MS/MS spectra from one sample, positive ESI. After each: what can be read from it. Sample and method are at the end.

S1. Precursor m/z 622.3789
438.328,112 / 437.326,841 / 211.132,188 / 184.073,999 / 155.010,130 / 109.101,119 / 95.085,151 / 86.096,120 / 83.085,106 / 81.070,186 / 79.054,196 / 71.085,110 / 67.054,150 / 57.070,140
Fragments with one fitting formula: 109.101 C8H13+, 95.085 C7H11+, 86.096 C5H12N+, 83.085 C6H11+, 81.070 C6H9+, 79.054 C6H7+, 71.085 C5H11+, 67.054 C5H7+, 57.070 C4H9+. No formula scored well. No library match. Collision energy 27.5.

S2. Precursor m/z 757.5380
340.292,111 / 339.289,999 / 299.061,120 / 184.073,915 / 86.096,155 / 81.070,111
Fragments with one fitting formula: 86.096 C5H12N+, 81.070 C6H9+. No formula scored well. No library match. Collision energy 27.5.

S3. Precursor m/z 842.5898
389.304,490 "C25H41O3+" / 339.289,700 "C21H39O3+" / 184.073,999 / 125.000,73 "C2H6O4P+" / 95.085,70 "C7H11+" / 86.096,151 "C5H12N+" / 81.070,66 "C6H9+" / 74.096,432 "C4H12N+" / 67.054,70 "C5H7+"
Ion C46H85NO10P+, likely [M+H]+ of C46H84NO10P; structure open. Estimated probability 0.78. Collision energy 27.5.
